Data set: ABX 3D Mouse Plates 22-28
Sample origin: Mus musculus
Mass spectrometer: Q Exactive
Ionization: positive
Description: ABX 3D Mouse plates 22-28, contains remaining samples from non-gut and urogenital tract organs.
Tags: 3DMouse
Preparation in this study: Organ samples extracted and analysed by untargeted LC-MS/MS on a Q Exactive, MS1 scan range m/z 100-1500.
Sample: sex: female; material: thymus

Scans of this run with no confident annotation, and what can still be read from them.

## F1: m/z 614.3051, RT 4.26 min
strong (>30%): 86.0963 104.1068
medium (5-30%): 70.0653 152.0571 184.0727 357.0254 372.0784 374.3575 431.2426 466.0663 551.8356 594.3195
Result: Best ion formula, uncertain: C30H49NO10P+. A better scan would help confirm this. Confidence 0.79.
Assigned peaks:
- m/z 431.2426 C25H35O6+
- m/z 184.0727 C5H15NO4P+
- m/z 104.1068 C5H14NO+
- m/z 86.0963 C5H12N+
- m/z 70.0653 C4H8N+

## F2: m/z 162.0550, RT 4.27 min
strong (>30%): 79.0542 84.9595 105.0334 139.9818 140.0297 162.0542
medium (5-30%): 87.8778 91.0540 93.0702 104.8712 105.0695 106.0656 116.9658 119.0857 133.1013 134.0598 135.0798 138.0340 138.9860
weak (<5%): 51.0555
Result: Composition C9H8NO2+; not identified further.

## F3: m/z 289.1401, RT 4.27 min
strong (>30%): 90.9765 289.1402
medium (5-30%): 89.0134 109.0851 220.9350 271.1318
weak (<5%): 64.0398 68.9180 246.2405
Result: Best ion formula, uncertain: C15H22NaO4+. A better scan would help confirm this.

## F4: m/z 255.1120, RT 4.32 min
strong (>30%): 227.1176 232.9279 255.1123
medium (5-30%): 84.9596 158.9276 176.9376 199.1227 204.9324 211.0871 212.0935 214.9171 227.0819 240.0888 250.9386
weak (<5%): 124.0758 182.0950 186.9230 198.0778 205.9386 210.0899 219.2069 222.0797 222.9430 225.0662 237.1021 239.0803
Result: Likely formula C15H14N2O2 ([M+H]+, ion C15H15N2O2+). Confidence 0.82.
Assigned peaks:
- m/z 255.1123 C15H15N2O2+ precursor
- m/z 240.0888 C14H12N2O2+•
- m/z 239.0803 C14H11N2O2+ (CH4 lost)
- m/z 237.1021 C15H13N2O+ (H2O lost)
- m/z 227.1176 C14H15N2O+ (CO lost)
- m/z 227.0819 C13H11N2O2+ (C2H4 lost)
- m/z 212.0935 C13H12N2O+•
- m/z 211.0871 C13H11N2O+ (C2H4O lost)
- m/z 199.1227 C13H15N2+ (C2O2 lost)

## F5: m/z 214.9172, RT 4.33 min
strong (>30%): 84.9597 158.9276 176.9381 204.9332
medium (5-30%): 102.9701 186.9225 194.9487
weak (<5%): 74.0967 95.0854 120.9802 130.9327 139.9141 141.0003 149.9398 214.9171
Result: Likely inorganic or metal-containing ion. Confidence 0.80.

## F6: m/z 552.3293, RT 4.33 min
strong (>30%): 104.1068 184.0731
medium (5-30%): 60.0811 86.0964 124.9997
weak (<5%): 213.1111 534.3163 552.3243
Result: Tentatively the lipid LPC 18:2;O2 (C26H50NO9P, [M+H]+). Confidence 0.91.
Assigned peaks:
- m/z 552.3243 C26H51NO9P+ precursor
- m/z 534.3163 C26H49NO8P+ (H2O lost)
- m/z 184.0731 C5H15NO4P+
- m/z 124.9997 C2H6O4P+
- m/z 104.1068 C5H14NO+
- m/z 86.0964 C5H12N+
- m/z 60.0811 C3H10N+

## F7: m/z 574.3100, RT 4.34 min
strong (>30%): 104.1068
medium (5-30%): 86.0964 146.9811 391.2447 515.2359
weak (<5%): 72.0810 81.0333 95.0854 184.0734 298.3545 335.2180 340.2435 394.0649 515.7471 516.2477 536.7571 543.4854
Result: Tentatively the lipid LPC 18:2;O2 (C26H50NO9P, [M+Na]+). Confidence 0.79.
Assigned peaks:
- m/z 515.2359 C23H41NaO9P+ (C3H9N lost)
- m/z 391.2447 C21H36NaO5+
- m/z 146.9811 C2H5NaO4P+
- m/z 104.1068 C5H14NO+
- m/z 86.0964 C5H12N+

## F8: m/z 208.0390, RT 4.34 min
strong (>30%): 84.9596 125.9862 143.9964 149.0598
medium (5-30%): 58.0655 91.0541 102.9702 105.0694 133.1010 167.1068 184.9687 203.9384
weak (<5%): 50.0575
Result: Likely inorganic or metal-containing ion. Confidence 0.80.

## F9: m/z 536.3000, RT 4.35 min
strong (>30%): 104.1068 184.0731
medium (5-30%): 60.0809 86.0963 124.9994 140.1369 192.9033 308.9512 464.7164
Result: By mass alone: 104.1068 C5H14NO+, 86.0963 C5H12N+, 60.0809 C3H10N+. Tentative formulas, best first: C32H42NO6+ (67% of fragment height); C27H47NNaO6S+ (74% of fragment height). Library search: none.

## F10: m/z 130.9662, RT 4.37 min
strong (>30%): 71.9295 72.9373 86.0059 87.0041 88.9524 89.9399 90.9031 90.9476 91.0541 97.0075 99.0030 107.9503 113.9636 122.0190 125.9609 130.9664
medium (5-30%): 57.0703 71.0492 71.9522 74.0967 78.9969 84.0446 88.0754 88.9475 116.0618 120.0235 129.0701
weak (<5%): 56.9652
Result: Likely iron adduct ion: FeC2H5NO2+. Confidence 0.97.

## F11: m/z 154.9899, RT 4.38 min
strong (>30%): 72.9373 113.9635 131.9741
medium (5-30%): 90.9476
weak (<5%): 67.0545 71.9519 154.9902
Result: Likely inorganic or metal-containing ion. Confidence 0.80.

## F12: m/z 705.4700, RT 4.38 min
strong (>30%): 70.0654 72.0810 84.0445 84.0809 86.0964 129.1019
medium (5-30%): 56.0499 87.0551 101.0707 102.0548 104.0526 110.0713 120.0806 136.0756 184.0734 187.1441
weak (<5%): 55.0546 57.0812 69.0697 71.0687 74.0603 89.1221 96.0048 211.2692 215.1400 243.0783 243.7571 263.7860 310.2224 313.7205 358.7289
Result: By mass alone: 136.0756 C8H10NO+, 129.1019 C6H13N2O+, 120.0806 C8H10N+, 110.0713 C5H8N3+, 102.0548 C4H8NO2+, 101.0707 C4H9N2O+, 87.0551 C3H7N2O+, 86.0964 C5H12N+, 84.0809 C5H10N+, 84.0445 C4H6NO+, 72.0810 C4H10N+, 70.0654 C4H8N+, 56.0499 C3H6N+. No confident formula. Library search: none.

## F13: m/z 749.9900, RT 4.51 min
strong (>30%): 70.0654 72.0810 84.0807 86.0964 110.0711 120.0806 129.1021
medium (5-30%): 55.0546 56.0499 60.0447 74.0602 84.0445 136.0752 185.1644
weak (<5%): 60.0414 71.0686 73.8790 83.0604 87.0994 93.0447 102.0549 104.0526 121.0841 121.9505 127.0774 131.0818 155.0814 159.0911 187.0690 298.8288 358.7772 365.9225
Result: By mass alone: 136.0752 C8H10NO+, 129.1021 C6H13N2O+, 120.0806 C8H10N+, 110.0711 C5H8N3+, 86.0964 C5H12N+, 84.0807 C5H10N+, 84.0445 C4H6NO+, 74.0602 C3H8NO+, 72.0810 C4H10N+, 70.0654 C4H8N+, 60.0447 C2H6NO+, 56.0499 C3H6N+, 55.0546 C4H7+. No confident formula. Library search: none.

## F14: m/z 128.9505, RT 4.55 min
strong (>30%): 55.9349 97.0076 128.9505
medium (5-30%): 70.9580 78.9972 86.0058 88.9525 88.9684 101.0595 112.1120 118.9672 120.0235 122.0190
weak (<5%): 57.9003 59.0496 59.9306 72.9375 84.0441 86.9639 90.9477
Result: Likely inorganic or metal-containing ion. Confidence 0.80.

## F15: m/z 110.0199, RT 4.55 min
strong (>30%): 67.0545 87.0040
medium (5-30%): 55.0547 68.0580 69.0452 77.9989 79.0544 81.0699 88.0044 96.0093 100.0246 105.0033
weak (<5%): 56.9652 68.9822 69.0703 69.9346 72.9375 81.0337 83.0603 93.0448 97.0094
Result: Likely magnesium adduct ion: MgC2H4N3O+. A better scan would help confirm this. Confidence 0.89.

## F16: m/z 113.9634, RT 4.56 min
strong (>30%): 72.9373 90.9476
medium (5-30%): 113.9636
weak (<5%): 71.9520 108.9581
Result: Likely inorganic or metal-containing ion. Confidence 0.80.
